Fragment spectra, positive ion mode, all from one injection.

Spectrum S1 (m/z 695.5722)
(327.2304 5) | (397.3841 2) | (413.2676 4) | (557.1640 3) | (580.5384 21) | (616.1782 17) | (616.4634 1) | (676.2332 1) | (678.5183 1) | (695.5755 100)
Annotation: Tentative composition C47H76NaO2+. This scan alone may not settle the call. It comes off at 11.3 min.

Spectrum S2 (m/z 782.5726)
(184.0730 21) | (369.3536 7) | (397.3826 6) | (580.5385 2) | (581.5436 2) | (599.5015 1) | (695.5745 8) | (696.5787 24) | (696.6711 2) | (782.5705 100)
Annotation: Tentative composition C44H81NO8P+. Class: Glycerophospholipids. Estimated probability 0.64. It comes off at 11.3 min.
Annotated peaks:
184.0730: C5H15NO4P+
369.3536: C27H45+
397.3826: C29H49+
599.5015: C39H67O4+
695.5745: C42H80O5P+
782.5705: precursor

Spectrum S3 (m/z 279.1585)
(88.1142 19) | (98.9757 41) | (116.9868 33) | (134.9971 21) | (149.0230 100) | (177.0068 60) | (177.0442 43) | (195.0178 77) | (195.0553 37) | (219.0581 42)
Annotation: The ion is C16H23O4+. Possibly formed in the source. Some main peaks are unassigned, so the spectrum may be mixed. It comes off at 11.3 min.

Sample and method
Sample origin: Mus musculus
Study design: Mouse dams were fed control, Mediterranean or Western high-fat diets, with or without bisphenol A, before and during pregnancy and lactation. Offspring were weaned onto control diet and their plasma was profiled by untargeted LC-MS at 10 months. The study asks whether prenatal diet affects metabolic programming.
Preparation in this study: Plasma from 10-month-old offspring analysed by untargeted QTOF LC-MS; pooled plasma, experiment pool and lipid standard runs included.
Material: plasma
Treatment: maternal Mediterranean high-fat diet, no BPA
Time: 10 months
Project: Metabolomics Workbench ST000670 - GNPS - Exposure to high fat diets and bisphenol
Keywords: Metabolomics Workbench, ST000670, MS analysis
